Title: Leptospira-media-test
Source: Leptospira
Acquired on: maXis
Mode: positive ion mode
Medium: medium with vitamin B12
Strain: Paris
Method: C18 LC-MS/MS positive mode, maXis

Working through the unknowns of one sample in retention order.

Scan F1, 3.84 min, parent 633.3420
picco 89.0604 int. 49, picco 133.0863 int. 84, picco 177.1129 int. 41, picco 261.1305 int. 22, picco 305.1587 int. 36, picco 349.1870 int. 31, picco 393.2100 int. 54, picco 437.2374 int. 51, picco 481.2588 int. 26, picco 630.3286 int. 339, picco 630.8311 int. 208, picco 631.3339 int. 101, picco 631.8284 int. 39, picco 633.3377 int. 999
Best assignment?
Small ions: 89.0604 C4H9O2+. No formula scored well. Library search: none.

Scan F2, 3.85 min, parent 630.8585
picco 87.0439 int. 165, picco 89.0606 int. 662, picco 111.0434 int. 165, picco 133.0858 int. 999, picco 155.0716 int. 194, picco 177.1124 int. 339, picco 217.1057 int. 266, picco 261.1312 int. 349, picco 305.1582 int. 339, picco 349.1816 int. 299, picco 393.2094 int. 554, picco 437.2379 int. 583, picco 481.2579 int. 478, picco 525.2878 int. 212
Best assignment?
Small ions: 89.0606 C4H9O2+, 87.0439 C4H7O2+. Possible markers: 89.0606 (polyethylene glycol unit). No formula scored well. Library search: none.

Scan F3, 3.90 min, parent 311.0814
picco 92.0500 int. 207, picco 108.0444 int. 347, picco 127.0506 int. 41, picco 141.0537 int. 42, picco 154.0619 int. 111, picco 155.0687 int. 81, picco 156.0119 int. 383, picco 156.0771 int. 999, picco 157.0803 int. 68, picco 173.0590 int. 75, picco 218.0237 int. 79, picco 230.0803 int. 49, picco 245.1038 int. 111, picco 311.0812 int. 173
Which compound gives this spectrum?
Likely Sulfadimethoxine, COc1cc(NS(=O)(=O)c2ccc(N)cc2)nc(OC)n1 (C12H14N4O4S, [M+H]+). (p = 0.79).
Assigned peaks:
  m/z 311.0812 C12H15N4O4S+ precursor
  m/z 245.1038 C12H13N4O2+ loss of H2O2S
  m/z 218.0237 C6H8N3O4S+ from *S(=O)(=O)Nc1cc(OC)nc(OC)n1
  m/z 156.0771 C6H10N3O2+ from *Nc1cc(OC)nc(OC)n1
  m/z 156.0119 C6H6NO2S+ from *S(=O)(=O)c1ccc(N)cc1
  m/z 154.0619 C6H8N3O2+ from *Nc1cc(OC)nc(OC)n1
  m/z 141.0537 C7H9O3+
  m/z 127.0506 C5H7N2O2+
  m/z 108.0444 C6H6NO+
  m/z 92.0500 C6H6N+ from *c1ccc(N)cc1
Structure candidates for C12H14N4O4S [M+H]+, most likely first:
  Sulfadimethoxine, COc1cc(NS(=O)(=O)c2ccc(N)cc2)nc(OC)n1: 79%
  sulphamoprine, COc1cc(OC)nc(NS(=O)(=O)c2ccc(N)cc2)n1: 9%
  Sulfadoxine, COc1ncnc(NS(=O)(=O)c2ccc(N)cc2)c1OC: 5%
  other: 7%

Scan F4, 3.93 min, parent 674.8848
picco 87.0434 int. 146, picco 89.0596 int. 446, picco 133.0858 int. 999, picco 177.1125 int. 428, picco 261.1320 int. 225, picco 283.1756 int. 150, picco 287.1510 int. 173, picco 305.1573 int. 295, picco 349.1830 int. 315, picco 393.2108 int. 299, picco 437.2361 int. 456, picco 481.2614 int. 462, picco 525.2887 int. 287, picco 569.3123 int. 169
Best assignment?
Small ions: 89.0596 C4H9O2+, 87.0434 C4H7O2+. Possible markers: 89.0596 (polyethylene glycol unit). No formula scored well. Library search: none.

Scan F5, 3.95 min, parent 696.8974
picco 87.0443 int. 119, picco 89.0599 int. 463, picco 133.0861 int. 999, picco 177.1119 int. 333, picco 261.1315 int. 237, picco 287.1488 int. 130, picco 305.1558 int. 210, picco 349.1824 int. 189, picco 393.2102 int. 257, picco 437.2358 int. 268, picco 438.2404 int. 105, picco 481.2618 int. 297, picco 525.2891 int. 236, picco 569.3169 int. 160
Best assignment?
Small ions: 89.0599 C4H9O2+, 87.0443 C4H7O2+. Possible markers: 89.0599 (polyethylene glycol unit). No formula scored well. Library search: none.

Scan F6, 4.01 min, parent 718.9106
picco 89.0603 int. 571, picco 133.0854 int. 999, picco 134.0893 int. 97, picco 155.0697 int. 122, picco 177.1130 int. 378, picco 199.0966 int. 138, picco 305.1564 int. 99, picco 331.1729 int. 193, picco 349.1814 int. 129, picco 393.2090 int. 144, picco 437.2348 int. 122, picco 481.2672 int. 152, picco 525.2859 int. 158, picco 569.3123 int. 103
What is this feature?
Small ions: 89.0603 C4H9O2+. Possible markers: 89.0603 (polyethylene glycol unit). No formula scored well. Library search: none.

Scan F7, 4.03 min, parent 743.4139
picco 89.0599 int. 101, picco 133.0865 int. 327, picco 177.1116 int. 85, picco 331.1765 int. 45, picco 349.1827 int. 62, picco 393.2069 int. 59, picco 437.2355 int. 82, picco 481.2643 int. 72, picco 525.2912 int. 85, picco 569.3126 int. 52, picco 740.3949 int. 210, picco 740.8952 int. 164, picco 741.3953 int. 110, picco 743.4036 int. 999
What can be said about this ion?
Small ions: 89.0599 C4H9O2+. Possible markers: 89.0599 (polyethylene glycol unit). No formula scored well. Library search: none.

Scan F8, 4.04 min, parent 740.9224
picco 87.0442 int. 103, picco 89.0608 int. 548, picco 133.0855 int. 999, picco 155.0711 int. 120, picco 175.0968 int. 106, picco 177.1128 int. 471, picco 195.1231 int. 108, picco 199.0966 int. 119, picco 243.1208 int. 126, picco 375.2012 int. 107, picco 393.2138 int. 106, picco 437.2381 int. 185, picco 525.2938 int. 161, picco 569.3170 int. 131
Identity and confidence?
Small ions: 155.0711 C8H11O3+, 87.0442 C4H7O2+. No formula scored well. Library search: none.

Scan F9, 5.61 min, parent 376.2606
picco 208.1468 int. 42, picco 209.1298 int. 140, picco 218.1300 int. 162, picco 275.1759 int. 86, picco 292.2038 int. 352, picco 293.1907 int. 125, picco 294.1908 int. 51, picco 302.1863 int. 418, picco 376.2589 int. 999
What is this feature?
[M+H]+ of C21H33N3O3; best candidate, uncertain: CC(C)(C)C(=O)Nc1cc(NC(=O)C(C)(C)C)cc(NC(=O)C(C)(C)C)c1. (p = 0.69).
Assigned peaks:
  m/z 376.2589 C21H34N3O3+ precursor
  m/z 302.1863 C17H24N3O2+ loss of C4H10O
  m/z 292.2038 C18H28O3+•
  m/z 275.1759 C16H23N2O2+
  m/z 208.1468 C13H20O2+•
Structure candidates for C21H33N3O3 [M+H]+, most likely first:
  CC(C)(C)C(=O)Nc1cc(NC(=O)C(C)(C)C)cc(NC(=O)C(C)(C)C)c1: 69%
  other: 31%

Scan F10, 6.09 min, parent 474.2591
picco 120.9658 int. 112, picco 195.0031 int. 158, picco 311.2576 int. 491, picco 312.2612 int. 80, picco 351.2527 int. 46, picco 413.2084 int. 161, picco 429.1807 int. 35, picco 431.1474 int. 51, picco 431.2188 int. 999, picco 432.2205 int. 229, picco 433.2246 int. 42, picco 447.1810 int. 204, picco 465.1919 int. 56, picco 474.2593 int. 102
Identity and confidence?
Tentatively the lipid LPE 16:1 (C21H42NO7P, [M+Na]+). (p = 0.51).
Assigned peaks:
  m/z 474.2593 C21H42NNaO7P+ precursor
  m/z 431.2188 C19H37NaO7P+ loss of C2H5N
  m/z 413.2084 C19H35NaO6P+ loss of C2H7NO
  m/z 311.2576 C19H35O3+
  m/z 195.0031 C3H9NaO6P+

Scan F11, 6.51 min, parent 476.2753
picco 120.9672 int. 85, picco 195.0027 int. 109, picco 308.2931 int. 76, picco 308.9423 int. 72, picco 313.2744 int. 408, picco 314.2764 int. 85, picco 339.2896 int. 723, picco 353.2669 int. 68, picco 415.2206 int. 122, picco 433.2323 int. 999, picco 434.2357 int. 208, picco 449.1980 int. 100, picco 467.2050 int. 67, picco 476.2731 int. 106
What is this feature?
Probably LPE 16:0, C21H44NO7P, as [M+Na]+. (p = 0.89).
Assigned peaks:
  m/z 476.2731 C21H44NNaO7P+ precursor
  m/z 433.2323 C19H39NaO7P+ loss of C2H5N
  m/z 415.2206 C19H37NaO6P+ loss of C2H7NO
  m/z 353.2669 C19H38NaO4+
  m/z 313.2744 C19H37O3+
  m/z 195.0027 C3H9NaO6P+

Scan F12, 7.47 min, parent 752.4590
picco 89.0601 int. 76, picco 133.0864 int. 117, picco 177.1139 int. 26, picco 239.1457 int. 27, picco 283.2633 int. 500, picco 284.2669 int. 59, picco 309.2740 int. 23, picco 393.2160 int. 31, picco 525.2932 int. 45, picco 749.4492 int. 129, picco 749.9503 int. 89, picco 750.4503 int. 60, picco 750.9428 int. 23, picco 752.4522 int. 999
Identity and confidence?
Small ions: 89.0601 C4H9O2+. Possible markers: 89.0601 (polyethylene glycol unit). No formula scored well. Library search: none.

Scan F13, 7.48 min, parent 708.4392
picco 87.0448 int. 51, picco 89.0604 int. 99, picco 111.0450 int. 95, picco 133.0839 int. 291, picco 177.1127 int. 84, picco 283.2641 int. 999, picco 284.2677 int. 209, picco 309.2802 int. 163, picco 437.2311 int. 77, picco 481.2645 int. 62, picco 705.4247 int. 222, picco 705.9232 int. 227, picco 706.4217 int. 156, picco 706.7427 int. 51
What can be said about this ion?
Small ions: 89.0604 C4H9O2+, 87.0448 C4H7O2+. No formula scored well. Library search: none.

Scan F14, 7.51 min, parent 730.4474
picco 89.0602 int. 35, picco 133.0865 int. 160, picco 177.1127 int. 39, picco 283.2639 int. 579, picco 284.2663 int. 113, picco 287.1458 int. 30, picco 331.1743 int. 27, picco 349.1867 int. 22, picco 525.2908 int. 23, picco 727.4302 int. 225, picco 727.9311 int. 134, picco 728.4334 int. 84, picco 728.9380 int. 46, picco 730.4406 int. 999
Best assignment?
Small ions: 89.0602 C4H9O2+. No formula scored well. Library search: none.

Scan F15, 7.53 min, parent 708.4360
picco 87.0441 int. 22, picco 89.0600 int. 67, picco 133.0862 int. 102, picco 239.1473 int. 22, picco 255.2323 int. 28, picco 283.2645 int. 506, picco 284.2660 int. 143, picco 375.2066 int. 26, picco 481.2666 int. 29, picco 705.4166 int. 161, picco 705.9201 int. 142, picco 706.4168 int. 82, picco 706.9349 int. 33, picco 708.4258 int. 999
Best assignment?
Small ions: 89.0600 C4H9O2+. No formula scored well. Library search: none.

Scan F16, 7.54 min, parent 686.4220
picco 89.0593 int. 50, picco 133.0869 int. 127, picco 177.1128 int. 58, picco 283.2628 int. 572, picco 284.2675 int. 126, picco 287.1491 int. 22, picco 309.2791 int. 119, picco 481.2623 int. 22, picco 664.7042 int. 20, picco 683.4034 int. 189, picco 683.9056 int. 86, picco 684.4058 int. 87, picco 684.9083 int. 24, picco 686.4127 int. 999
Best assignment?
Small ions: 89.0593 C4H9O2+. Candidate ion formulas, none certain: C37H61NNaO9+ (score 0.12, explains 79%). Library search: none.

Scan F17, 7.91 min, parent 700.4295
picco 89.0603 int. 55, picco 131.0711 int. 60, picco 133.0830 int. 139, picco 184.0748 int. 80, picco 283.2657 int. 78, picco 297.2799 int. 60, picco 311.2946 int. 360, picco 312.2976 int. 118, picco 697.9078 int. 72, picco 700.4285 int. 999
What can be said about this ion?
Small ions: 131.0711 C6H11O3+, 89.0603 C4H9O2+. Possible markers: 89.0603 (polyethylene glycol unit). No formula scored well. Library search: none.

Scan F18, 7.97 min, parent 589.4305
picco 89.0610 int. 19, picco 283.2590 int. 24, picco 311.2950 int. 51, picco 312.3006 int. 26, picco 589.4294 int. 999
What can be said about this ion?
Ion formula probably C32H61O9+. (p = 0.55).
Structure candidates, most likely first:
  CCCCCCCCCCCCCCCCCC(=O)OCCOCCOCCOCCOC(=O)CCCCC(=O)O as [M+H]+: 33%
  polysorbate 60, CCCCCCCCCCCCCCCCCC(=O)OCCOCC(OCCO)C1OCC(OCCO)C1OCCO as [M+H-H2O]+: 4%
  other: 63%

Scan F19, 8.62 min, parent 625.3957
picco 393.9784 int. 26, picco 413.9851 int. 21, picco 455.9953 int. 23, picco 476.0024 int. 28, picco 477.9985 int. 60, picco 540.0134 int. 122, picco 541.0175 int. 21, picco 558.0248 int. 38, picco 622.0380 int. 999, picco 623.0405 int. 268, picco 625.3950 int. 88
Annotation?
Ion formula probably C34H57O10+. This spectrum alone may not be enough to confirm it. Much of the strong signal is not assigned to this ion.

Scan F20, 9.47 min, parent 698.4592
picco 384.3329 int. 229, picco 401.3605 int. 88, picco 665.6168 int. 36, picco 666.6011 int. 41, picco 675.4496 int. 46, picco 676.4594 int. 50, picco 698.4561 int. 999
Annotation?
Likely siloxane background ion. A better scan would help confirm this. (p = 0.92)

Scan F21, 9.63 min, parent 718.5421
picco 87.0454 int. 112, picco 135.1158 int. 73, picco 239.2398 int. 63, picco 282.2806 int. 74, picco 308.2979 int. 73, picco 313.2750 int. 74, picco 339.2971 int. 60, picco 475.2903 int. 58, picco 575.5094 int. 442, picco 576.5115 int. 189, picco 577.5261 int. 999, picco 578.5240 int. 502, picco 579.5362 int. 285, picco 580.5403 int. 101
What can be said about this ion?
Ion formula C39H77NO8P+; adduct and structure open.

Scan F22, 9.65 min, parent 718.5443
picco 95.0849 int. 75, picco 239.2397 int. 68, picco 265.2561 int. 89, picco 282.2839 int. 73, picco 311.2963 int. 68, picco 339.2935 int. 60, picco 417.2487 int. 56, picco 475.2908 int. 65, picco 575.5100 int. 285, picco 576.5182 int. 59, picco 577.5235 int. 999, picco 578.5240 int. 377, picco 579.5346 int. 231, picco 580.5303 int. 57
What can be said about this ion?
Ion formula C39H77NO8P+; adduct and structure open.

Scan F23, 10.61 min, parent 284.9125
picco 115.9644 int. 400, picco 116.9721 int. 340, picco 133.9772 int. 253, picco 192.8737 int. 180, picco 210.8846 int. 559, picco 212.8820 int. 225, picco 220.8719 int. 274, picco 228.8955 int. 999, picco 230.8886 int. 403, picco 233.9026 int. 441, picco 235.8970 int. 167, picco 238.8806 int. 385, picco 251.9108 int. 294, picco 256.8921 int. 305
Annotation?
Likely inorganic or metal-containing ion. (p = 0.80)

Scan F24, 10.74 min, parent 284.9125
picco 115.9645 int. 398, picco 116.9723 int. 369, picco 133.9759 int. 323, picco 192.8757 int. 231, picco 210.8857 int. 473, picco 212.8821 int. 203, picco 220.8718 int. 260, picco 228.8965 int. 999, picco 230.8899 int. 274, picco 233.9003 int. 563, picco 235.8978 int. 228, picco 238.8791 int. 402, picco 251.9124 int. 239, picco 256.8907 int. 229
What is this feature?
Likely inorganic or metal-containing ion. (p = 0.80)

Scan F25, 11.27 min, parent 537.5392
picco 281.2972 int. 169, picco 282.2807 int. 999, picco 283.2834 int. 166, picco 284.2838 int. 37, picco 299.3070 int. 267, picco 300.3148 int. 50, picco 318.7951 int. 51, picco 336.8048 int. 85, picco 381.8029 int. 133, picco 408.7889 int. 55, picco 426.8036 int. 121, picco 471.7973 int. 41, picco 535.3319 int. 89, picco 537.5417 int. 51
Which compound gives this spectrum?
Tentatively N-[2-(hexadecanoylamino)ethyl]hexadecanamide, CCCCCCCCCCCCCCCC(=O)NCCNC(=O)CCCCCCCCCCCCCCC or a related isomer (C34H68N2O2, [M+H]+). (p = 0.66).
Assigned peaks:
  m/z 299.3070 C18H39N2O+
  m/z 282.2807 C18H36NO+
Structure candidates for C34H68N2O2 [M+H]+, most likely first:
  N-[2-(hexadecanoylamino)ethyl]hexadecanamide, CCCCCCCCCCCCCCCC(=O)NCCNC(=O)CCCCCCCCCCCCCCC: 66%
  other: 34%

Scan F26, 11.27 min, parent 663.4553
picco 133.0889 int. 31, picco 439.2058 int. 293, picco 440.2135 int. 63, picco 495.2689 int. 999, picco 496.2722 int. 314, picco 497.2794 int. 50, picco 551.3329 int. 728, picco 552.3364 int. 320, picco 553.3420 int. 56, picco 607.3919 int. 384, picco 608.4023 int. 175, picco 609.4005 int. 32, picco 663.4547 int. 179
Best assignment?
Ion formula C42H64O4P+; adduct and structure open.

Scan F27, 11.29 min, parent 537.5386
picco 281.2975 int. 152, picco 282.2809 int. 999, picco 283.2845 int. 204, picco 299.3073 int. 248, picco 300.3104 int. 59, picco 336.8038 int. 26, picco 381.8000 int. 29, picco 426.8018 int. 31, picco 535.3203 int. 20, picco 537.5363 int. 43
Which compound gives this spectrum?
Ion formula C34H69N2O2+; adduct and structure open. A better scan would help confirm this.

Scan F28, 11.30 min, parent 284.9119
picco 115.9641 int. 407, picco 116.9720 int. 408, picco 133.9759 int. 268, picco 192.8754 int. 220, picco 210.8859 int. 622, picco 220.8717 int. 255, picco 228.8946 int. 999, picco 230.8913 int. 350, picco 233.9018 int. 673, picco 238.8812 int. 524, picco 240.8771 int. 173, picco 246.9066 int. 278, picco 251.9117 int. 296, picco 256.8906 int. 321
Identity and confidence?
Likely inorganic or metal-containing ion. (p = 0.80)

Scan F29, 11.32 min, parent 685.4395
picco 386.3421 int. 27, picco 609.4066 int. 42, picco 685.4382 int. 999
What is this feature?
[M+Na]+ of C42H63O4P; best candidate, uncertain: Tris(2,4-di-tert-butylphenyl)phosphate, CC(C)(C)c1ccc(OP(=O)(Oc2ccc(C(C)(C)C)cc2C(C)(C)C)Oc2ccc(C(C)(C)C)cc2C(C)(C)C)c(C(C)(C)C)c1. Another ion of the same compound would help confirm this. (p = 0.69)
